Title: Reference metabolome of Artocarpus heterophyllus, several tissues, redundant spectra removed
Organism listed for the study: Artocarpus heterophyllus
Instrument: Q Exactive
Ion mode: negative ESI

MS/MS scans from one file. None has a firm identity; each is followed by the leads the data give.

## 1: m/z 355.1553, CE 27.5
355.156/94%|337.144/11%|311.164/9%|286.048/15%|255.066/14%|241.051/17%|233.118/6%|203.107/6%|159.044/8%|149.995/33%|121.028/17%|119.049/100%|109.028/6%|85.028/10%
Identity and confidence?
Ion C21H23O5-, likely [M-H]- of C21H24O5; structure open.

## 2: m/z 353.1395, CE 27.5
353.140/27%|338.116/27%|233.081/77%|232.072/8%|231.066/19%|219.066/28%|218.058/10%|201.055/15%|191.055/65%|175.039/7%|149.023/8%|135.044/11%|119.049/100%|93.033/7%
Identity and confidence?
Ion C21H21O5-, likely [M-H]- of C21H22O5; structure open.

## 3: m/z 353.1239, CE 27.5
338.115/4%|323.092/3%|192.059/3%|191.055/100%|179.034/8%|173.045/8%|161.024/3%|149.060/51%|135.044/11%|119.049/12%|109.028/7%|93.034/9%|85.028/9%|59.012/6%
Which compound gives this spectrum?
Ion formula C17H21O8-; adduct and structure open.

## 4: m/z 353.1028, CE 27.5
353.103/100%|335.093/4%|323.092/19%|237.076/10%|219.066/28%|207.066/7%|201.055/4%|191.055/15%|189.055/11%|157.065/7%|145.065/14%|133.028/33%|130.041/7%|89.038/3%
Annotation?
Ion C20H17O6-, likely [M-H]- of C20H18O6; structure open.

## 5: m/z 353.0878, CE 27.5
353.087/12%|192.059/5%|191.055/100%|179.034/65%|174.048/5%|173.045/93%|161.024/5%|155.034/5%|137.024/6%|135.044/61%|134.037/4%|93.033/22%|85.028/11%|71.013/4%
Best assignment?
Ion formula probably C16H17O9-. This spectrum alone may not be enough to confirm it.

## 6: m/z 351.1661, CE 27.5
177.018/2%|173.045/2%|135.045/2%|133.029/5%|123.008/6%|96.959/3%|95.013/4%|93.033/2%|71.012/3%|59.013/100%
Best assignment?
Ion formula probably C15H27O9-. This spectrum alone may not be enough to confirm it.

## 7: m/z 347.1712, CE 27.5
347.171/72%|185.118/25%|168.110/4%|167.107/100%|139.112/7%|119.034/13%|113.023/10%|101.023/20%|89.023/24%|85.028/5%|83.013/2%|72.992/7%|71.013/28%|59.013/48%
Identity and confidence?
Ion formula probably C16H27O8-. This spectrum alone may not be enough to confirm it.

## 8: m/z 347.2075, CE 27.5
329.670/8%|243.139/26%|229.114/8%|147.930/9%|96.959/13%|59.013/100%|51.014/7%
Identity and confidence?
Ion formula probably C17H31O7-.

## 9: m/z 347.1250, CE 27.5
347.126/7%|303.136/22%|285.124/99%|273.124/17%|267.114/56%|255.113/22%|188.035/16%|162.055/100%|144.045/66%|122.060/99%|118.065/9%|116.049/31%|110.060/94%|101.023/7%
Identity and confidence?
Losses from the precursor: CO2 to 303.136, C2H2O3 to 273.124. Formula: undetermined. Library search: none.

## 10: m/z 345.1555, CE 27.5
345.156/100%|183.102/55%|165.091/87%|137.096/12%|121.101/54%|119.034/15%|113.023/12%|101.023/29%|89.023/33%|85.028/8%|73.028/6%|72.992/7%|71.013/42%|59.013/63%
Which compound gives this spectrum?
Ion formula probably C16H25O8-. This spectrum alone may not be enough to confirm it.

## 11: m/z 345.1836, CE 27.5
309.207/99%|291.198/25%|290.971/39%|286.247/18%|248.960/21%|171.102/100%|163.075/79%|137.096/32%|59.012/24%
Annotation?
Ion formula probably C18H30ClO4-.

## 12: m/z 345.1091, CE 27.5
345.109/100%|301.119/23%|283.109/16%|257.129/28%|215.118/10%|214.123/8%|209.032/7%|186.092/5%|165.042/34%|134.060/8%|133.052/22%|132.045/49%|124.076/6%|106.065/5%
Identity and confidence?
Losses from the precursor: CO2 to 301.119. By mass alone: 165.042 C6H5N4O2-, 133.052 C6H5N4-. Formula: undetermined. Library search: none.

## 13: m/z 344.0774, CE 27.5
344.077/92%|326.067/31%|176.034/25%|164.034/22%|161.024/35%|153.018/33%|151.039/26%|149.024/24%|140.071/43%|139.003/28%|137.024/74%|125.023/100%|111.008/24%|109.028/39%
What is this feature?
Losses from the precursor: H2O to 326.067. Formula: undetermined. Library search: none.

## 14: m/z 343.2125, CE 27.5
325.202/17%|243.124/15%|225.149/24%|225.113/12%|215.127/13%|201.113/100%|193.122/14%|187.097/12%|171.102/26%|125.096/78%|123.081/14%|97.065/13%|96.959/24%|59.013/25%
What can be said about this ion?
Ion formula C18H31O6-; adduct and structure open.

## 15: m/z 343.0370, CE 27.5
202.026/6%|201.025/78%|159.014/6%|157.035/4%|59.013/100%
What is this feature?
Formula candidates: C13H13Cl2N4O3- 0.09. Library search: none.
